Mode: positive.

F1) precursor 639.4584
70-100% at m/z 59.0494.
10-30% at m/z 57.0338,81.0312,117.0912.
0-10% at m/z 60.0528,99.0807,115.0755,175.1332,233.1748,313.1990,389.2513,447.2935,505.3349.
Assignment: By mass alone: 117.0912 C6H13O2+, 59.0494 C3H7O+, 57.0338 C3H5O+. Formula: undetermined. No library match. tR 20.8 min.

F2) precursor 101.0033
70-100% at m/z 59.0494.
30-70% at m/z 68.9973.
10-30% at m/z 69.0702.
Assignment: The ion is C2H6NaOS+. Another ion of the same compound would help confirm this. tR 20.6 min.

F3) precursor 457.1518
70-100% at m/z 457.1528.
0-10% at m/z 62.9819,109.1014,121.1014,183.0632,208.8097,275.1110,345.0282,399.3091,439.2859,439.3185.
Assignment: By mass alone: 121.1014 C9H13+, 109.1014 C8H13+. Formula: undetermined. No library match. tR 20.5 min.

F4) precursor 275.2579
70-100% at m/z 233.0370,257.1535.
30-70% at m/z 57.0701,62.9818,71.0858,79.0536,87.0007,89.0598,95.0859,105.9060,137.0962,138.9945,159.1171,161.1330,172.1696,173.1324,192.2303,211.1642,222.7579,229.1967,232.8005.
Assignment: Best ion formula, uncertain: C16H35O3+. A better scan would help confirm this. tR 20.9 min.

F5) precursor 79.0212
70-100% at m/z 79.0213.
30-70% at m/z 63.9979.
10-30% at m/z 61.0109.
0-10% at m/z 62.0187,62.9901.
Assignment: Mass differences fit H2O to 61.0109. C2H6OS, seen as [M+H]+; assigned to Dimethyl sulfoxide, C[S+](C)[O-]. Confidence 0.90. tR 20.8 min.
Candidates for C2H6OS [M+H]+, with the chance of each: Dimethyl sulfoxide, C[S+](C)[O-], p=90%; none of these, p=10%

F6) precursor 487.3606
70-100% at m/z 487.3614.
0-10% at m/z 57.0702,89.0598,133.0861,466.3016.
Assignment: Ion C25H52NaO7+, likely [M+Na]+ of C25H52O7; structure open. Class: Organooxygen compounds. Another ion of the same compound would help confirm this. Confidence 0.89. tR 20.6 min.

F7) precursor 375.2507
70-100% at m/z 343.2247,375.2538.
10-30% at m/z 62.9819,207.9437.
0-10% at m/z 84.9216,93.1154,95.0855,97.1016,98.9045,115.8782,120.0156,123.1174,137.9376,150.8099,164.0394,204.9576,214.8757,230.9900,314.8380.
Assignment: Mass differences fit CH4O to 343.2247. By mass alone: 123.1174 C9H15+, 97.1016 C7H13+, 95.0855 C7H11+. Formula: undetermined. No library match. tR 20.5 min.

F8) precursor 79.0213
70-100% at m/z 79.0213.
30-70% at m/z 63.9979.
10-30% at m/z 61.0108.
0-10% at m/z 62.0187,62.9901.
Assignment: Mass differences fit H2O to 61.0108. C2H6OS, seen as [M+H]+; assigned to Dimethyl sulfoxide, C[S+](C)[O-]. Confidence 0.90. tR 20.6 min.
Candidates for C2H6OS [M+H]+, with the chance of each: Dimethyl sulfoxide, C[S+](C)[O-], p=90%; none of these, p=10%

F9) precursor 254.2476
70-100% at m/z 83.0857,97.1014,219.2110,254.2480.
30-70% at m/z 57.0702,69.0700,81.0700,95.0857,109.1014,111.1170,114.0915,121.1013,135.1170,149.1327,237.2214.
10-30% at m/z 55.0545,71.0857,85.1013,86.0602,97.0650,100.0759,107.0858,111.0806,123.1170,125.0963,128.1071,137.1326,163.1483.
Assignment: Mass differences fit NH3 to 237.2214, H2O + NH3 to 219.2110. Peaks explained: 219.2110 C16H27+, 97.1014 C7H13+, 83.0857 C6H11+, 69.0700 C5H9+. Ion C16H32NO+, likely [M+H]+ of C16H31NO; structure open. Class: Fatty Acyls. Confidence 0.75. tR 20.6 min.

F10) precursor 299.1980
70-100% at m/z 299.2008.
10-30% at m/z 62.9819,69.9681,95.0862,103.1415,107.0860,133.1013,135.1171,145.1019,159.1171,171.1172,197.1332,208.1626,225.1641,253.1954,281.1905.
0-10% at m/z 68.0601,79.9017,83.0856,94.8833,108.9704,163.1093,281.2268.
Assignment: The ion is C18H28NaO2+. Another ion of the same compound would help confirm this. tR 20.7 min.

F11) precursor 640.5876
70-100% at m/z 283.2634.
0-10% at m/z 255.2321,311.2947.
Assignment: Peaks explained: 283.2634 C18H35O2+, 255.2321 C16H31O2+. Best ion formula, uncertain: C39H78NO5+. tR 20.7 min.

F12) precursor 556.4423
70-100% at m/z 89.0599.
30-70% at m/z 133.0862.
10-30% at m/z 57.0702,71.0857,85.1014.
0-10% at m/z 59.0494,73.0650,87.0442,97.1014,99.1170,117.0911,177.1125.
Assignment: Likely Octaethylene glycol monododecyl ether, CCCCCCCCCCCCOCCOCCOCCOCCOCCOCCOCCOCCO or a close isomer (C28H58O9, [M+NH4]+). Class: Organooxygen compounds. Confidence 0.74. tR 20.8 min.
Candidates for C28H58O9 [M+NH4]+, with the chance of each: Octaethylene glycol monododecyl ether, CCCCCCCCCCCCOCCOCCOCCOCCOCCOCCOCCOCCO, p=74%; none of these, p=26%

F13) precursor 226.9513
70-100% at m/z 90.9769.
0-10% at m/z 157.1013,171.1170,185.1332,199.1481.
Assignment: Probably not a sample metabolite as such: salt cluster ion, C3HO4F3Na3+. Confidence 0.97. tR 20.7 min.

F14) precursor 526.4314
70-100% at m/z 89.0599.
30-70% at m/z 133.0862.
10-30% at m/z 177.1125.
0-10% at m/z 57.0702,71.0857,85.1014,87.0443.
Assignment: Tentatively CCCCCCCCCCCCCOCCOCCOCCOCCOCCOCCOCCO or a related isomer (C27H56O8, [M+NH4]+). Class: Organooxygen compounds. Confidence 0.69. tR 20.9 min.
Candidates for C27H56O8 [M+NH4]+, with the chance of each: CCCCCCCCCCCCCOCCOCCOCCOCCOCCOCCOCCO, p=69%; CC(C)CCCCCCCCCCOCCOCCOCCOCCOCCOCCOCCO, p=4%; none of these, p=27%

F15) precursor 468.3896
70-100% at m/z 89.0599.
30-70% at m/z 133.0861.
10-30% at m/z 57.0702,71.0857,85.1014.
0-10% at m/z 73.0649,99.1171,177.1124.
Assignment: Main product ions: 85.1014 C6H13+, 73.0649 C4H9O+, 71.0857 C5H11+, 57.0702 C4H9+. Tentatively Hexaethylene glycol monododecyl ether, CCCCCCCCCCCCOCCOCCOCCOCCOCCOCCO or a related isomer (C24H50O7, [M+NH4]+). Class: Organooxygen compounds. Confidence 0.57. tR 20.8 min.
Candidates for C24H50O7 [M+NH4]+, with the chance of each: Hexaethylene glycol monododecyl ether, CCCCCCCCCCCCOCCOCCOCCOCCOCCOCCO, p=57%; none of these, p=43%

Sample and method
Mass spectrometer: Q Exactive HF
Preparation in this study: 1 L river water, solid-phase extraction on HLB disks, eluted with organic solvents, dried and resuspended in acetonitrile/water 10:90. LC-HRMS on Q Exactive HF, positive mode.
Method: LC-HRMS Q Exactive HF, positive mode
Extract: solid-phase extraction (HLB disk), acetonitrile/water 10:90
Setting: river, Luxembourg monitoring
Material: river surface water
Project: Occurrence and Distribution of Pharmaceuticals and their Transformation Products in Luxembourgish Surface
